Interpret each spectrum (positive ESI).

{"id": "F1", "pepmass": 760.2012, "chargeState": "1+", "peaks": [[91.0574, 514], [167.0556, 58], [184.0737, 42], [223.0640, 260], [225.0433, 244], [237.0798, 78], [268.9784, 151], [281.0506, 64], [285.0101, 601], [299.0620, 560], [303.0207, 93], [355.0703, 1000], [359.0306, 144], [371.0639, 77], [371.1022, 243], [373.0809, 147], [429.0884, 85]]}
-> Likely siloxane background ion. (p = 0.95). Observed at 5.8 min.

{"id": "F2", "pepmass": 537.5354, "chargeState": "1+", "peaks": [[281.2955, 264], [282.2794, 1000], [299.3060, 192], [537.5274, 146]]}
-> Likely N-[2-(hexadecanoylamino)ethyl]hexadecanamide, CCCCCCCCCCCCCCCC(=O)NCCNC(=O)CCCCCCCCCCCCCCC or a close isomer (C34H68N2O2, [M+H]+). Likely class: Fatty Acyls. (p = 0.73). Observed at 5.9 min.
Peaks: 281.2955 C18H37N2+ | 282.2794 C18H36NO+ | 299.3060 C18H39N2O+
Ranked candidates for C34H68N2O2 [M+H]+: N-[2-(hexadecanoylamino)ethyl]hexadecanamide, CCCCCCCCCCCCCCCC(=O)NCCNC(=O)CCCCCCCCCCCCCCC, p=0.73 | 2-hexyl-N-[2-(2-hexyldecanoylamino)ethyl]decanamide, CCCCCCCCC(CCCCCC)C(=O)NCCNC(=O)C(CCCCCC)CCCCCCCC, p=0.04 | something else, p=0.23

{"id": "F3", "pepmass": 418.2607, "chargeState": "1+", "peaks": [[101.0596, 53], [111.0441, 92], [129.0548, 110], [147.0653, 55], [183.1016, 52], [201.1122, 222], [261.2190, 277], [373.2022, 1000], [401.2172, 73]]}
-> Neutral losses: C2H7N to 373.2022. By mass alone: 147.0653 C6H11O4+, 129.0548 C6H9O3+, 111.0441 C6H7O2+, 101.0596 C5H9O2+. No formula scored well. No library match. Observed at 5.9 min.

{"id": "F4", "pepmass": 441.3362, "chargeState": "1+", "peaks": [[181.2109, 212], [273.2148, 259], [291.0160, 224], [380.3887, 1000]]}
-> Ion formula probably C29H45O3+. Observed at 5.9 min.

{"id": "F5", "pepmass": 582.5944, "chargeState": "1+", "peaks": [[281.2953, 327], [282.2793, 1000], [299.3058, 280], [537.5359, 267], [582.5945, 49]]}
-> [M+NH4]+ of C36H72N2O2; a weak lead is N-[2-(hexadecanoylamino)ethyl]octadecanamide, CCCCCCCCCCCCCCCCCC(=O)NCCNC(=O)CCCCCCCCCCCCCCC or something close to it. (p = 0.65). Observed at 5.9 min.
Peaks: 281.2953 C18H37N2+ | 282.2793 C18H36NO+ | 299.3058 C18H39N2O+ | 537.5359 C34H69N2O2+ (C2H7N lost) | 582.5945 precursor
Ranked candidates for C36H72N2O2 [M+NH4]+: N-[2-(hexadecanoylamino)ethyl]octadecanamide, CCCCCCCCCCCCCCCCCC(=O)NCCNC(=O)CCCCCCCCCCCCCCC, p=0.65 | something else, p=0.35

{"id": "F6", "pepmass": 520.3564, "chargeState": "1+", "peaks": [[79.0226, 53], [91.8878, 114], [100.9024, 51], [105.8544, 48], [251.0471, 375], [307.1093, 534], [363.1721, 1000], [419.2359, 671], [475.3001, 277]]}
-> Tentatively bis(2,4-ditert-butylphenyl) ethyl phosphate, CCOP(=O)(Oc1ccc(C(C)(C)C)cc1C(C)(C)C)Oc1ccc(C(C)(C)C)cc1C(C)(C)C (C30H47O4P, [M+NH4]+). (p = 0.64). Observed at 5.9 min.
Peaks: 251.0471 C12H12O4P+ | 307.1093 C16H20O4P+ | 363.1721 C20H28O4P+ (C10H23N lost) | 419.2359 C24H36O4P+ (C6H15N lost)
Ranked candidates for C30H47O4P [M+NH4]+: bis(2,4-ditert-butylphenyl) ethyl phosphate, CCOP(=O)(Oc1ccc(C(C)(C)C)cc1C(C)(C)C)Oc1ccc(C(C)(C)C)cc1C(C)(C)C, p=0.64 | something else, p=0.36

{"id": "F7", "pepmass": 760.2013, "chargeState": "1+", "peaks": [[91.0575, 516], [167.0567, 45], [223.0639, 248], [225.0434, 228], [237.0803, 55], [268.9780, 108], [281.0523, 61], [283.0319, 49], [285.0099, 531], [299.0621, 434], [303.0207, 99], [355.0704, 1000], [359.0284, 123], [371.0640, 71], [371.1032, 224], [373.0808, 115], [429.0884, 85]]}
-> Likely siloxane background ion. (p = 0.95). Observed at 5.9 min.

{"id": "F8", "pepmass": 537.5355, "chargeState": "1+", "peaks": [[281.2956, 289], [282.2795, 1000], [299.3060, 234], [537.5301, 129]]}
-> Likely N-[2-(hexadecanoylamino)ethyl]hexadecanamide, CCCCCCCCCCCCCCCC(=O)NCCNC(=O)CCCCCCCCCCCCCCC or a close isomer (C34H68N2O2, [M+H]+). Likely class: Fatty Acyls. (p = 0.73). Observed at 5.9 min.
Peaks: 281.2956 C18H37N2+ | 282.2795 C18H36NO+ | 299.3060 C18H39N2O+ | 537.5301 precursor
Ranked candidates for C34H68N2O2 [M+H]+: N-[2-(hexadecanoylamino)ethyl]hexadecanamide, CCCCCCCCCCCCCCCC(=O)NCCNC(=O)CCCCCCCCCCCCCCC, p=0.73 | 2-hexyl-N-[2-(2-hexyldecanoylamino)ethyl]decanamide, CCCCCCCCC(CCCCCC)C(=O)NCCNC(=O)C(CCCCCC)CCCCCCCC, p=0.04 | something else, p=0.23

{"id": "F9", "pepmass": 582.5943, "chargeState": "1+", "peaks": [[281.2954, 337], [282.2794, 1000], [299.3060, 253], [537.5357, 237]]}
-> [M+NH4]+ of C36H72N2O2; a weak lead is N-[2-(hexadecanoylamino)ethyl]octadecanamide, CCCCCCCCCCCCCCCCCC(=O)NCCNC(=O)CCCCCCCCCCCCCCC or something close to it. (p = 0.65). Observed at 6.0 min.
Peaks: 281.2954 C18H37N2+ | 282.2794 C18H36NO+ | 299.3060 C18H39N2O+ | 537.5357 C34H69N2O2+ (C2H7N lost)
Ranked candidates for C36H72N2O2 [M+NH4]+: N-[2-(hexadecanoylamino)ethyl]octadecanamide, CCCCCCCCCCCCCCCCCC(=O)NCCNC(=O)CCCCCCCCCCCCCCC, p=0.65 | something else, p=0.35

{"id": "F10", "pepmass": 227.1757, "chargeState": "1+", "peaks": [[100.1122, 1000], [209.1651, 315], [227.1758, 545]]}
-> Tentatively 1,8-diazacyclotetradecane-2,7-dione, O=C1CCCCC(=O)NCCCCCCN1 (C12H22N2O2, [M+H]+). (p = 0.65). Observed at 6.0 min.
Peaks: 100.1122 C6H14N+ (C6H9NO2 lost) | 209.1651 C12H21N2O+ (H2O lost) | 227.1758 precursor
Ranked candidates for C12H22N2O2 [M+H]+: 1,8-diazacyclotetradecane-2,7-dione, O=C1CCCCC(=O)NCCCCCCN1, p=0.65 | something else, p=0.35

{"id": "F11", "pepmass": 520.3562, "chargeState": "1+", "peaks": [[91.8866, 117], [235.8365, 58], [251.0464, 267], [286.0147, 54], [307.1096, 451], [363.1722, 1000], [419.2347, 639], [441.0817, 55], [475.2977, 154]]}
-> Tentatively bis(2,4-ditert-butylphenyl) ethyl phosphate, CCOP(=O)(Oc1ccc(C(C)(C)C)cc1C(C)(C)C)Oc1ccc(C(C)(C)C)cc1C(C)(C)C (C30H47O4P, [M+NH4]+). (p = 0.64). Observed at 6.0 min.
Peaks: 251.0464 C12H12O4P+ | 307.1096 C16H20O4P+ | 363.1722 C20H28O4P+ (C10H23N lost) | 419.2347 C24H36O4P+ (C6H15N lost) | 475.2977 C28H44O4P+ (C2H7N lost)
Ranked candidates for C30H47O4P [M+NH4]+: bis(2,4-ditert-butylphenyl) ethyl phosphate, CCOP(=O)(Oc1ccc(C(C)(C)C)cc1C(C)(C)C)Oc1ccc(C(C)(C)C)cc1C(C)(C)C, p=0.64 | something else, p=0.36

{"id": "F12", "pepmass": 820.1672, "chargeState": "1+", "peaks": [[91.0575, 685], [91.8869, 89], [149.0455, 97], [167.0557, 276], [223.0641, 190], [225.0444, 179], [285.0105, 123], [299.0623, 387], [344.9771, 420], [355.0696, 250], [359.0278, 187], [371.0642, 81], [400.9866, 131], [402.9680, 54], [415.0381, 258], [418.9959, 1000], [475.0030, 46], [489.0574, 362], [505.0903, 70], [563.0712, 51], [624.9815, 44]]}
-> Likely siloxane background ion. (p = 0.95). Observed at 6.0 min.

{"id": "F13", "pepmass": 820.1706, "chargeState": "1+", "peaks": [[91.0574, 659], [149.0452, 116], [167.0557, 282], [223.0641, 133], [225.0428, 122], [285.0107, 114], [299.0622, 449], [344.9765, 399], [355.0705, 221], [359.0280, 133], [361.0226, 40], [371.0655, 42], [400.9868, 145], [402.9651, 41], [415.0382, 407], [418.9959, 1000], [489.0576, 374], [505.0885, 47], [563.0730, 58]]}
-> Likely siloxane background ion. (p = 0.95). Observed at 6.0 min.

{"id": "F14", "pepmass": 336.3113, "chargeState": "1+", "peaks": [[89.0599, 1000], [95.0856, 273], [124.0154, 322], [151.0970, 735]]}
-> [M+NH4]+ of C18H38O4; a weak lead is Triethylene Glycol Monododecyl Ether, CCCCCCCCCCCCOCCOCCOCCO or something close to it. Likely class: Organooxygen compounds. A better scan would help confirm this. (p = 0.64). Observed at 6.0 min.
Peaks: 95.0856 C7H11+ | 151.0970 C6H15O4+ (C12H27N lost)
Ranked candidates for C18H38O4 [M+NH4]+: Triethylene Glycol Monododecyl Ether, CCCCCCCCCCCCOCCOCCOCCO, p=0.64 | 2-[2-[2-(10-methylundecoxy)ethoxy]ethoxy]ethanol, CC(C)CCCCCCCCCOCCOCCOCCO, p=0.05 | 2-[2-[2-(3-methylundecoxy)ethoxy]ethoxy]ethanol, CCCCCCCCC(C)CCOCCOCCOCCO, p=0.04 | 2-[2-[2-(9-methylundecoxy)ethoxy]ethoxy]ethanol, CCC(C)CCCCCCCCOCCOCCOCCO, p=0.03 | something else, p=0.24

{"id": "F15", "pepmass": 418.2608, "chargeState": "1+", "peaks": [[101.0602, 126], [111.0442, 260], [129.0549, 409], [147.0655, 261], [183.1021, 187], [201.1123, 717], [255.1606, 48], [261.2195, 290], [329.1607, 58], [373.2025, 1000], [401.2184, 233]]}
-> Neutral losses: C2H7N to 373.2025. By mass alone: 147.0655 C6H11O4+, 129.0549 C6H9O3+, 111.0442 C6H7O2+, 101.0602 C5H9O2+. No formula scored well. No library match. Observed at 6.1 min.

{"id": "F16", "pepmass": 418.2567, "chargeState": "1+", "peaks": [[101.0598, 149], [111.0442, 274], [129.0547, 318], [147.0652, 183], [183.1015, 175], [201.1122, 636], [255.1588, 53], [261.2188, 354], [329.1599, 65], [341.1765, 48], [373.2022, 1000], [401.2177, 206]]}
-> Ion formula probably C22H37NNaO5+. Another ion of the same compound would help confirm this. (p = 0.86). Observed at 6.1 min.
Peaks: 101.0598 C5H9O2+ | 111.0442 C6H7O2+ | 129.0547 C6H9O3+ | 147.0652 C6H11O4+ | 183.1015 C10H15O3+ | 201.1122 C10H17O4+ | 255.1588 C14H23O4+ (C8H14NNaO lost) | 261.2188 C16H30NaO+ (C6H7NO4 lost)

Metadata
Instrument: Q Exactive
Study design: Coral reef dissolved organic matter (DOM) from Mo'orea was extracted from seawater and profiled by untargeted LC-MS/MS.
Run type: blank
Method: Q Exactive LC-MS/MS, PPL extract
Title: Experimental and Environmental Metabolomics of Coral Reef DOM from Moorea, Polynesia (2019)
